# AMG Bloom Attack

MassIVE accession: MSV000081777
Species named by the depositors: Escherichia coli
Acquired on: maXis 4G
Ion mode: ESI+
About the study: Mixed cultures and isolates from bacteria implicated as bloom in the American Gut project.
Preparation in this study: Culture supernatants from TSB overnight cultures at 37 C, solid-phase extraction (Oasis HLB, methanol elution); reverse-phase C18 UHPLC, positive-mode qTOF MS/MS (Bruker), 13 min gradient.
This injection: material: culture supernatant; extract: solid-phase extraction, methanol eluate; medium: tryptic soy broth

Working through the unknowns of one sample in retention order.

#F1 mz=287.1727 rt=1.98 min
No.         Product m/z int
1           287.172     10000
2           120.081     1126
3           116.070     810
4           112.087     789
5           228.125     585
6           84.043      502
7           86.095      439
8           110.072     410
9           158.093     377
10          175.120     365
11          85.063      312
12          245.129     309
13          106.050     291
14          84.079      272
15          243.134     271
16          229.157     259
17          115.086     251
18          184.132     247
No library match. Formula candidates: C17H23N2O2+ (score 0.09, explains 78%). By mass alone: 120.081 C8H10N+, 116.070 C5H10NO2+, 115.086 C5H11N2O+, 86.095 C5H12N+, 84.079 C5H10N+.

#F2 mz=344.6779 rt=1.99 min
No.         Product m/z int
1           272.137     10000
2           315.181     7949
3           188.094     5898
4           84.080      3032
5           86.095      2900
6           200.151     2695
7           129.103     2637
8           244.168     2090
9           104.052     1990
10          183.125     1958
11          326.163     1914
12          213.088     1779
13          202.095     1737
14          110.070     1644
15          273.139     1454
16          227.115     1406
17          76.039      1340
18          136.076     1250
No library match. Formula: undetermined. By mass alone: 86.095 C5H12N+, 84.080 C5H10N+, 76.039 C2H6NO2+.

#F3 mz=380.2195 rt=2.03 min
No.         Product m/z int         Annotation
1           235.145     10000       C13H19N2O2+
2           136.075     9663        C8H10NO+
3           263.140     4280        C14H19N2O3+
4           217.157     1622
5           236.149     1284
6           119.048     789         C8H7O+
7           137.079     783
8           110.071     714         C5H8N3+
9           86.096      607         C5H12N+
10          91.054      459         C7H7+
11          264.144     439
12          120.080     423         C8H10N+
13          244.166     379
14          129.101     367
15          84.081      364
16          84.044      266
17          223.110     244
18          155.089     230
[M+H]+ of C19H29N3O5; a weak lead is Tyr-Val-Val, CC(C)C(NC(=O)C(NC(=O)C(N)Cc1ccc(O)cc1)C(C)C)C(=O)O or something close to it.
Possible structures for C19H29N3O5 [M+H]+ (probability): Tyr-Val-Val, CC(C)C(NC(=O)C(NC(=O)C(N)Cc1ccc(O)cc1)C(C)C)C(=O)O: 0.24 | none of these: 0.76

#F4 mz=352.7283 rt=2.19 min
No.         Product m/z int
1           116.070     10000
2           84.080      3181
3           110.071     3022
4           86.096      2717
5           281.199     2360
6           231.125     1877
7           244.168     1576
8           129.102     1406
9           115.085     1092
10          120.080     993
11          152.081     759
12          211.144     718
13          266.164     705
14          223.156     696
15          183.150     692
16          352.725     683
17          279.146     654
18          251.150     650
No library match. Formula: undetermined. By mass alone: 116.070 C5H10NO2+, 115.085 C5H11N2O+, 86.096 C5H12N+, 84.080 C5H10N+.

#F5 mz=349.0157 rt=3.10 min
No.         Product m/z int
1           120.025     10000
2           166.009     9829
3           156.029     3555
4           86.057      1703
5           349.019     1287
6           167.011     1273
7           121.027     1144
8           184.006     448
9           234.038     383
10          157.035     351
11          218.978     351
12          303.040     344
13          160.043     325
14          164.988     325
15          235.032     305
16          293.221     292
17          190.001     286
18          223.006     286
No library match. Formula candidates: C11H13N2O7S2+ (score 0.18, explains 91%).

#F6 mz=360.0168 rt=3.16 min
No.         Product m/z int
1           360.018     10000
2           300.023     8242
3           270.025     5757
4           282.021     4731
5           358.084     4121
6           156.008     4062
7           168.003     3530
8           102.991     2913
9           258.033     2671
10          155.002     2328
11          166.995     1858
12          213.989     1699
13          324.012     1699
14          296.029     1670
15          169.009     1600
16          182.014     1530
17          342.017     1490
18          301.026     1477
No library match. Formula: undetermined.

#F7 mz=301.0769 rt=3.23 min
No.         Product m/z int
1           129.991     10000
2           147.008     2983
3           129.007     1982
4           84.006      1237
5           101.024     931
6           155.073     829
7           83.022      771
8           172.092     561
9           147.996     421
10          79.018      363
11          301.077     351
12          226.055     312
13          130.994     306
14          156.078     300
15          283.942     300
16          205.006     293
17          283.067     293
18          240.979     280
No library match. Formula: undetermined.

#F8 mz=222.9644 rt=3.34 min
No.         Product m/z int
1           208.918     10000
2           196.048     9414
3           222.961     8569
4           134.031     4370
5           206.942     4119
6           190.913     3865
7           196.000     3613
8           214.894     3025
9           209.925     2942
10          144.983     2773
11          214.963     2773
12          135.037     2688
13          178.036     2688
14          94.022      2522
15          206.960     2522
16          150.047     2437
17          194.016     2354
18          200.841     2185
Likely inorganic or metal-containing ion. This scan alone may not settle the call.
